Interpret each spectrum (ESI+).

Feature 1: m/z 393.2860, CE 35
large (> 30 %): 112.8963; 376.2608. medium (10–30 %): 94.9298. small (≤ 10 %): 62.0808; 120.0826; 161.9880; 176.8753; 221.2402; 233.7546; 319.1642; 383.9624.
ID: Tentatively CC(C)(C)C(=O)Nc1cc(NC(=O)C(C)(C)C)cc(NC(=O)C(C)(C)C)c1 (C21H33N3O3, [M+NH4]+). A better scan would help confirm this. Estimated probability 0.56. RT = 1225 s.
Peak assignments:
- 376.2608: C21H34N3O3+ loss of NH3
Possible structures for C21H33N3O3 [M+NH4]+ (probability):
- CC(C)(C)C(=O)Nc1cc(NC(=O)C(C)(C)C)cc(NC(=O)C(C)(C)C)c1 0.56
- none of these 0.44

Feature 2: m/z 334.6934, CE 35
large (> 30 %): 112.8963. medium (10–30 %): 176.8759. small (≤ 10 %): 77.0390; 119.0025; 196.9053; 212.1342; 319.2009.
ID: Reads as inorganic or metal-containing ion. Estimated probability 0.65. RT = 1225 s

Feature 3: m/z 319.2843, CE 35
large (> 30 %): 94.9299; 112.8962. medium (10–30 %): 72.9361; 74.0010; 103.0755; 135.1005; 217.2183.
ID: Best ion formula, uncertain: C18H39O4+. This ion alone may not settle the call. Much of the strong signal is not assigned to this ion. The spectrum may be mixed. RT = 1226 s

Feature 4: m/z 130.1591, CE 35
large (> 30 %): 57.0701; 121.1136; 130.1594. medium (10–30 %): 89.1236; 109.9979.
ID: Ion formula C8H20N+; adduct and structure open. RT = 1226 s

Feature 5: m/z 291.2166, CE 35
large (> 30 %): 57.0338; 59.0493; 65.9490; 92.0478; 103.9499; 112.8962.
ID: Best ion formula, uncertain: C15H31O5+. A better scan would help confirm this. Estimated probability 0.73. RT = 1226 s.
Peak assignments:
- 59.0493: C3H7O+
- 57.0338: C3H5O+

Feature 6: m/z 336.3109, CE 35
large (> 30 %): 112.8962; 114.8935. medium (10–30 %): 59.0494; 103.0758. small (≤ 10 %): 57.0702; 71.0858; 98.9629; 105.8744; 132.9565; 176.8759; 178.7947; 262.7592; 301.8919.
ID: Best ion formula, uncertain: C18H42NO4+. A better scan would help confirm this. Much of the strong signal is not assigned to this ion. The spectrum may be mixed. RT = 1226 s

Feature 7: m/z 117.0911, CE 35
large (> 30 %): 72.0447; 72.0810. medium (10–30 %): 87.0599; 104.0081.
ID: C6H13O2+; most likely C6H12O2 as [M+H]+. No structure assigned. Much of the strong signal is not assigned to this ion. RT = 1227 s

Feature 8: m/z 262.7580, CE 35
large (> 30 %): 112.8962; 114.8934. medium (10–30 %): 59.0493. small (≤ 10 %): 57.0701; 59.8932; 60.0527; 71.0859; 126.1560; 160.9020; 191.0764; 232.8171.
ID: Reads as inorganic or metal-containing ion. A better scan would help confirm this. Estimated probability 0.78. The spectrum may be mixed. RT = 1227 s

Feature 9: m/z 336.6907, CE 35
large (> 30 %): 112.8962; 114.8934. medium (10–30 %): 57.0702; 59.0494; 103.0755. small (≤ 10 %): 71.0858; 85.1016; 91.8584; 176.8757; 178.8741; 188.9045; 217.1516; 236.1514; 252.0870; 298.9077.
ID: Reads as inorganic or metal-containing ion. Estimated probability 0.80. RT = 1227 s

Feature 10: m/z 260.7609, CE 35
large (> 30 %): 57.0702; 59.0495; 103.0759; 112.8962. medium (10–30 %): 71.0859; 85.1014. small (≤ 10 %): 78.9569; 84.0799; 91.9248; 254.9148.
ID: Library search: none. No confident formula. The spectrum may be mixed. RT = 1227 s

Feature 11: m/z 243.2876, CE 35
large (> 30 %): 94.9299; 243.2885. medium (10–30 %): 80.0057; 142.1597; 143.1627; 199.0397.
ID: Ion formula C16H36N+; adduct and structure open. What was isolated is the M+1 isotope of that ion. RT = 1227 s

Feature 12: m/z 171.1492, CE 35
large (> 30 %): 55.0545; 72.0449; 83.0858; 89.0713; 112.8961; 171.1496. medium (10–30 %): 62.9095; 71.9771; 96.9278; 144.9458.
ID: Tentatively 3-Cyclohexyl-1,1-dimethylurea, CN(C)C(=O)NC1CCCCC1 (C9H18N2O, [M+H]+). Estimated probability 0.58. RT = 1227 s.
Peak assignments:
- 171.1496: C9H19N2O+ precursor
- 89.0713: C3H9N2O+ loss of C6H10
- 83.0858: C6H11+ loss of C3H8N2O
- 72.0449: C3H6NO+ loss of C6H13N
- 55.0545: C4H7+ loss of C5H12N2O
Possible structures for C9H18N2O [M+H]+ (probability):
- 3-Cyclohexyl-1,1-dimethylurea, CN(C)C(=O)NC1CCCCC1 0.58
- N,N,4,4,6-pentamethyl-5,6-dihydro-1,3-oxazin-2-amine, CC1CC(C)(C)N=C(N(C)C)O1 0.05
- none of these 0.37

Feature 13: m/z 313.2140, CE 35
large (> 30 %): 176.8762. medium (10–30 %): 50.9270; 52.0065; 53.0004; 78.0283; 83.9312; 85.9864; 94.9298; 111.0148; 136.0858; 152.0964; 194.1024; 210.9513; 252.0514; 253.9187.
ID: Ion formula C16H34KO3+; adduct and structure open. This ion alone may not settle the call. Much of the strong signal is not assigned to this ion. RT = 1227 s

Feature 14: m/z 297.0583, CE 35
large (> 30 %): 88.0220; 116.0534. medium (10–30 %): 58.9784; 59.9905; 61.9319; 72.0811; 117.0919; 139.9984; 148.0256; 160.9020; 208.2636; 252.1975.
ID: Best ion formula, uncertain: C9H17N2O5S2+. Estimated probability 0.87. RT = 1228 s.
Peak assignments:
- 117.0919: C6H13O2+ loss of C3H4N2O3S2
- 116.0534: C5H10NS+ loss of C4H7NO5S
- 88.0220: C3H6NS+
- 72.0811: C4H10N+
- 59.9905: CH2NS+

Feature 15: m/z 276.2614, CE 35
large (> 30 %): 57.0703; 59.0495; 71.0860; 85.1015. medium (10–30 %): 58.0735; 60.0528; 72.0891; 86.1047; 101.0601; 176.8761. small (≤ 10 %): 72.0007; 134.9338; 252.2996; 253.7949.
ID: C16H35O3+; most likely C16H34O3 as [M+H]+. No structure assigned. What was isolated is the M+1 isotope of that ion. Estimated probability 0.92. RT = 1228 s

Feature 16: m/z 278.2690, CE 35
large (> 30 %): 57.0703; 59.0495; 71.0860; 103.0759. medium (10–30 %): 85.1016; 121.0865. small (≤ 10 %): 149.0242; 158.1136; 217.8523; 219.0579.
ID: Tentatively 1-[2-(2-methoxyethoxy)ethoxy]decane, CCCCCCCCCCOCCOCCOC or a related isomer (C15H32O3, [M+NH4]+). Estimated probability 0.52. RT = 1229 s.
Peak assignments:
- 121.0865: C5H13O3+ loss of C10H23N
- 103.0759: C5H11O2+ loss of C10H25NO
- 85.1016: C6H13+ loss of C9H23NO3
- 71.0860: C5H11+
- 59.0495: C3H7O+
- 57.0703: C4H9+
Possible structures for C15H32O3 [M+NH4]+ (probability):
- 1-[2-(2-methoxyethoxy)ethoxy]decane, CCCCCCCCCCOCCOCCOC 0.52
- 2-(1-decoxypropan-2-yloxy)ethanol, CCCCCCCCCCOCC(C)OCCO 0.04
- none of these 0.44

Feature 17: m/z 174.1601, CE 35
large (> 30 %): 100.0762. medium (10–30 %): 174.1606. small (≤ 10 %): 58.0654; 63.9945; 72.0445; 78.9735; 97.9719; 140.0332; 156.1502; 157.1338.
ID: Tentatively N-[3-(3-aminopropylamino)propyl]acetamide, CC(=O)NCCCNCCCN (C8H19N3O, [M+H]+). Estimated probability 0.52. RT = 1229 s.
Peak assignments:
- 174.1606: C8H20N3O+ precursor
- 157.1338: C8H17N2O+ loss of NH3
- 156.1502: C8H18N3+ loss of H2O
- 100.0762: C5H10NO+ loss of C3H10N2
- 72.0445: C3H6NO+ loss of C5H14N2
- 58.0654: C3H8N+ loss of C5H12N2O
Possible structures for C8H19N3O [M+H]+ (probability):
- N-[3-(3-aminopropylamino)propyl]acetamide, CC(=O)NCCCNCCCN 0.52
- none of these 0.48

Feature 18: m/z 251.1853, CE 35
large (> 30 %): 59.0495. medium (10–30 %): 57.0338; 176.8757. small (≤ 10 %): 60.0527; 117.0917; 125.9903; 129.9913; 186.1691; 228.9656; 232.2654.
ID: Tentatively Tetrapropylene glycol, CC(O)COC(C)COC(C)COC(C)CO (C12H26O5, [M+H]+). A better scan would help confirm this. Estimated probability 0.59. RT = 1229 s.
Peak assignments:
- 117.0917: C6H13O2+ loss of C6H14O3
- 59.0495: C3H7O+ loss of C9H20O4
- 57.0338: C3H5O+ loss of C9H22O4
Possible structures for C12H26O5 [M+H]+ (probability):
- Tetrapropylene glycol, CC(O)COC(C)COC(C)COC(C)CO 0.59
- CC(O)COC(C)COCC(C)OCC(C)O 0.07
- CCC(O)OC(C)COCC(C)OC(O)CC 0.04
- 1-[2-[2-(2-hydroxypropoxy)propoxy]propoxy]propan-2-ol, CC(O)COCC(C)OCC(C)OCC(C)O 0.03
- none of these 0.27

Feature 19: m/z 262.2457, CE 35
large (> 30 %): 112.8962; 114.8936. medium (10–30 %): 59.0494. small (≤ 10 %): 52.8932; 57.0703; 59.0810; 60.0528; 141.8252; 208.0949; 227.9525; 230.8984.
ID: Ion formula C15H33O3+; adduct and structure open. What was isolated is the M+1 isotope of that ion. RT = 1230 s

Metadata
Organism or sample type: Vibrio cholerae
MS platform: Thermo Fusion Orbitrap
Strain: N16961 background
Material: bacterial cells
Method: hilic pos
Run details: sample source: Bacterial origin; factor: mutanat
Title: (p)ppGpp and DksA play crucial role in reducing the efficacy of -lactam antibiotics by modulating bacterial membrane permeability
